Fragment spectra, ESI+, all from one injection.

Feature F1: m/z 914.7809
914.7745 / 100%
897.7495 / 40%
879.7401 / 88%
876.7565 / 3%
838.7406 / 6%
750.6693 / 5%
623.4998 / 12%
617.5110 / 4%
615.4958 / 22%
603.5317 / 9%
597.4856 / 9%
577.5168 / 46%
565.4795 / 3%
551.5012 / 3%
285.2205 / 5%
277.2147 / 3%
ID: Tentative composition C57H104NO7+. Observed at 9.5 min.
Peak formulas, by exact mass: 285.2205 = C20H29O+; 577.5168 = C37H69O4+; 597.4856 = C39H65O4+; 603.5317 = C39H71O4+; 615.4958 = C39H67O5+; 617.5110 = C39H69O5+; 879.7401 = C57H99O6+; 897.7495 = C57H101O7+; 914.7745 = precursor

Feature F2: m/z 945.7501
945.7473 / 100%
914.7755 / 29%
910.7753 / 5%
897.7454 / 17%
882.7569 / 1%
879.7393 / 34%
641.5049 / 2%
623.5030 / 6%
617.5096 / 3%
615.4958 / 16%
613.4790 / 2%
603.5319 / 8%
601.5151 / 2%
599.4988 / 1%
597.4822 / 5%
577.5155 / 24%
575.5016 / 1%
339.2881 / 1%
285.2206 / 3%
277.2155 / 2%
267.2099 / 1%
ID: Tentative composition C59H102NaO7+. Observed at 9.5 min.
Peak formulas, by exact mass: 267.2099 = C20H27+; 277.2155 = C18H29O2+; 285.2206 = C20H29O+; 597.4822 = C37H66NaO4+; 599.4988 = C37H68NaO4+; 945.7473 = precursor

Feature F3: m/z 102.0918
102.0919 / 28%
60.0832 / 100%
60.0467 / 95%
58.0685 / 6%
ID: Tentative composition C5H12NO+. Observed at 9.6 min.

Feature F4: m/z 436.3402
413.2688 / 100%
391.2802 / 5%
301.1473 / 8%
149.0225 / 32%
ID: Tentative composition C26H46NO4+. May be an in-source fragment. Much of the strong signal is not assigned to this ion. Observed at 9.6 min.

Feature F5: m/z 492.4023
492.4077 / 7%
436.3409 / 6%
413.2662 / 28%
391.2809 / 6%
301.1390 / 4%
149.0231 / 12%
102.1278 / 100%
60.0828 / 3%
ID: Tentative composition C30H54NO4+. This scan alone may not settle the call. Observed at 9.6 min.
Peak formulas, by exact mass: 149.0231 = C8H5O3+; 436.3409 = C26H46NO4+; 492.4077 = precursor

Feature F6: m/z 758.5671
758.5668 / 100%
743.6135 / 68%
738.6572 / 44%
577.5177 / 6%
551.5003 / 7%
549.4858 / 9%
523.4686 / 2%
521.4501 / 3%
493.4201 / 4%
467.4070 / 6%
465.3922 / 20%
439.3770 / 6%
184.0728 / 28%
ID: Ion C42H81NO8P+, likely [M+H]+ of C42H80NO8P; structure open. Observed at 9.6 min.

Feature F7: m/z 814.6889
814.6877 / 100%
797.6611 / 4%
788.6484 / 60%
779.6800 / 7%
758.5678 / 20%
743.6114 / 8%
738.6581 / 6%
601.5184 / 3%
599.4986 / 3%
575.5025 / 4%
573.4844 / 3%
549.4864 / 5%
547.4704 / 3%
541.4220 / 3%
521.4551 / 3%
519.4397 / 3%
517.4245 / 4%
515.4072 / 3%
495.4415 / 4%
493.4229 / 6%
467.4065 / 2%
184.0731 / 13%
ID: Tentative composition C51H92NO6+. Observed at 9.6 min.

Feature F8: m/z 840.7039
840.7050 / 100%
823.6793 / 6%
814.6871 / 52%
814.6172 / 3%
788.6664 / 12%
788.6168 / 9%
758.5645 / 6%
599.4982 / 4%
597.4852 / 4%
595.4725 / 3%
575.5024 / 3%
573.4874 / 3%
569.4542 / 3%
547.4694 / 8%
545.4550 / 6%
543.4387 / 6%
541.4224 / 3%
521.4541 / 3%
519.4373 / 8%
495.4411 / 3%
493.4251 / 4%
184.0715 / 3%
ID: Ion formula C53H94NO6+; adduct and structure open. Class: Glycerolipids. This scan alone may not settle the call. Observed at 9.6 min.
Peak formulas, by exact mass: 493.4251 = C31H57O4+; 495.4411 = C31H59O4+; 519.4373 = C33H59O4+; 521.4541 = C33H61O4+; 541.4224 = C35H57O4+; 543.4387 = C35H59O4+; 545.4550 = C35H61O4+; 547.4694 = C35H63O4+; 569.4542 = C37H61O4+; 573.4874 = C37H65O4+; 575.5024 = C37H67O4+; 595.4725 = C39H63O4+; 597.4852 = C39H65O4+; 788.6664 = C53H88O4+•; 814.6871 = C51H92NO6+; 823.6793 = C53H91O6+; 840.7050 = precursor

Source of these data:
Source: Homo sapiens
Run details: material: plasma
Project: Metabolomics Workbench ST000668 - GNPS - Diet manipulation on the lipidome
